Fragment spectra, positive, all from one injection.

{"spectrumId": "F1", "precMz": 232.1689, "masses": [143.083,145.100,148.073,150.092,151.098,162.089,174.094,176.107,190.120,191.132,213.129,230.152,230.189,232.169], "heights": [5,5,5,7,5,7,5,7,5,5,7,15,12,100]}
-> Tentative composition C15H22NO+. Eluted at 5.8 min.

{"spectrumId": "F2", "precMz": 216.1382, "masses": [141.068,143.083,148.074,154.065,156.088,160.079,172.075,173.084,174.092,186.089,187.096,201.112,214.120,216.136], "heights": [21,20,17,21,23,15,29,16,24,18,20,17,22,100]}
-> Precursor loses C3H6 to 174.092. Eluted at 5.8 min.

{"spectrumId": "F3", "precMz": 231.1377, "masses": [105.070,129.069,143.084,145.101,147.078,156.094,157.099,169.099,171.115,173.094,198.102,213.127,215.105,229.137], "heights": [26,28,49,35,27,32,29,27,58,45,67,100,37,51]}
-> Tentative composition C15H19O2+. This spectrum alone may not be enough to confirm it. Eluted at 5.9 min.

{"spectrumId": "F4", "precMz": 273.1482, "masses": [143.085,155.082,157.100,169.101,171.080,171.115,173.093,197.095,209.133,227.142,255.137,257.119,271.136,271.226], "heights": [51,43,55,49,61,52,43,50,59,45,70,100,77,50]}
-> Composition C17H21O3+; not identified further. Eluted at 5.9 min.

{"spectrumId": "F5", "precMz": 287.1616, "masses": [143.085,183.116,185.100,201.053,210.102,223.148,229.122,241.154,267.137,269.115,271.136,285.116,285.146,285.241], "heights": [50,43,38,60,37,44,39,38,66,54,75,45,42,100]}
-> No confident match or formula. Eluted at 5.9 min.

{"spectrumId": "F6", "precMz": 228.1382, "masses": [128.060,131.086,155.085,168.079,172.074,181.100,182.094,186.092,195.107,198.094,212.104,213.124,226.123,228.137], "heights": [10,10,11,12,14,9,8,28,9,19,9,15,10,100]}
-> Tentative composition C15H18NO+. Eluted at 6.0 min.

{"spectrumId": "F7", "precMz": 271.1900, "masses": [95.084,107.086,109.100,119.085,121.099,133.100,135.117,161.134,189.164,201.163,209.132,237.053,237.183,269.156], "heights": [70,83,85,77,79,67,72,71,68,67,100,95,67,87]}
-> Composition C15H27O4+; not identified further. Eluted at 6.0 min.

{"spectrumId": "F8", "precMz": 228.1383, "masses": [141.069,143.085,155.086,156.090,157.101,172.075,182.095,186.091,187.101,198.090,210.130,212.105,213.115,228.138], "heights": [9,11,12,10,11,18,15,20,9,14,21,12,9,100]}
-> Precursor loses C3H6 to 186.091, C2H6O to 182.095, C4H8 to 172.075. Small ions: 157.101 C12H13+, 155.086 C12H11+, 143.085 C11H11+, 141.069 C11H9+. Eluted at 6.0 min.

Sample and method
Source given for the study: food metagenome
Instrument: maXis
Preparation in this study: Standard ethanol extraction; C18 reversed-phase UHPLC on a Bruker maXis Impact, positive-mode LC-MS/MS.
Run details: material: black soil amendment; extract: ethanol; method: C18 RP-UHPLC, positive mode, maXis Impact
Project: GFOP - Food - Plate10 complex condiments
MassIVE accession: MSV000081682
